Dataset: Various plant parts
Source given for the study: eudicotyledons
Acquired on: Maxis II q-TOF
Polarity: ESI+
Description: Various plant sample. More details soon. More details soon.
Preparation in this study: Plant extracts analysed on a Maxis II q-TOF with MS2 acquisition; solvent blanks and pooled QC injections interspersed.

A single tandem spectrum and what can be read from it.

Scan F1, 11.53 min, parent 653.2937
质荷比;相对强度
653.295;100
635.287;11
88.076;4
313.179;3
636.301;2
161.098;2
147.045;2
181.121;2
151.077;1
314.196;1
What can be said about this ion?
Losses from the precursor: H2O to 635.287. Small ions: 88.076 C4H10NO+.
